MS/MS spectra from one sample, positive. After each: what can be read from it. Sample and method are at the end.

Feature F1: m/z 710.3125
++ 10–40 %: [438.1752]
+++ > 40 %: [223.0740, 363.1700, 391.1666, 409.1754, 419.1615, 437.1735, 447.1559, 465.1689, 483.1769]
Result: The ion is C38H48NO12+. A better scan would help confirm this. (p = 0.96). It comes off at 1435 s.
Peak assignments: 223.0740 = C15H11O2+; 363.1700 = C27H23O+; 409.1754 = C28H25O3+

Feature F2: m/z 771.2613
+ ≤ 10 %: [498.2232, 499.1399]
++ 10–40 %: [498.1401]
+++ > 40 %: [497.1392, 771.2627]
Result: Likely formula C40H44O14 ([M+Na]+, ion C40H44NaO14+). This ion alone may not settle the call. (p = 0.86). It comes off at 1436 s.

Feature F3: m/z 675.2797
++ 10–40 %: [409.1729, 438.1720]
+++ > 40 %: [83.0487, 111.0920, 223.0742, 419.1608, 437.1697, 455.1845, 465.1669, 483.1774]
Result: Low-mass fragments fit 111.0920 C6H11N2+. It comes off at 1438 s.

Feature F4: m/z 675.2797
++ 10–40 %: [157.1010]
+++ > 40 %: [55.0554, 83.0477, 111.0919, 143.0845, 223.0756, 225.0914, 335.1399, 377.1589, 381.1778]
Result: Low-mass fragments fit 157.1010 C12H13+, 143.0845 C11H11+, 111.0919 C6H11N2+. It comes off at 1439 s.

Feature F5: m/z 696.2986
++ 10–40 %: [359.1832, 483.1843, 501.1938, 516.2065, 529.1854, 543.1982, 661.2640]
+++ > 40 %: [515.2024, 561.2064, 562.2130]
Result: Likely formula C37H42O12 ([M+NH4]+, ion C37H46NO12+). Likely class: Prenol lipids. A better scan would help confirm this. (p = 0.91). It comes off at 1441 s.
Peak assignments: 359.1832 = C21H27O5+; 483.1843 = C23H31O11+; 501.1938 = C23H33O12+; 515.2024 = C31H31O7+; 561.2064 = C32H33O9+; 562.2130 = C32H34O9+•; 661.2640 = C37H41O11+ (H2O + NH3 lost)

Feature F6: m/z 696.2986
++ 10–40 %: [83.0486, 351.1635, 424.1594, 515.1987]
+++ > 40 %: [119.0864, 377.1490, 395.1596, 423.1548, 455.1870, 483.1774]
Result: Best ion formula, uncertain: C37H46NO12+. (p = 0.57). It comes off at 1442 s.
Peak assignments: 83.0486 = C5H7O+; 351.1635 = C15H27O9+; 377.1490 = C27H21O2+; 395.1596 = C27H23O3+; 455.1870 = C22H31O10+; 515.1987 = C23H33NO12+•

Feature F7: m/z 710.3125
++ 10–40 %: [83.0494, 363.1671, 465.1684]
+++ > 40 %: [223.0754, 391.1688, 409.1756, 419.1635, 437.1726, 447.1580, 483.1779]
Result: The ion is C38H48NO12+. A better scan would help confirm this. (p = 0.96). It comes off at 1444 s.
Peak assignments: 83.0494 = C5H7O+; 223.0754 = C15H11O2+; 363.1671 = C19H25NO6+•; 409.1756 = C28H25O3+

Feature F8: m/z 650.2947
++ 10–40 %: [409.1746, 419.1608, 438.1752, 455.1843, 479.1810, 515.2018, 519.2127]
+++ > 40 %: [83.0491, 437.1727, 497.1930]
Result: Likely formula C36H40O10 ([M+NH4]+, ion C36H44NO10+). It comes off at 1445 s.

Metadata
Source: Sarcandra hainanensis
Acquired on: 6520B Q-TOF LC/MS
Preparation in this study: Plant extract analysed by UPLC-MS/MS on an Agilent 6520B Q-TOF in positive mode, with separate acquisitions for precursor ranges 200-400, 400-600 and 600-1000.
This injection: material: plant extract
Data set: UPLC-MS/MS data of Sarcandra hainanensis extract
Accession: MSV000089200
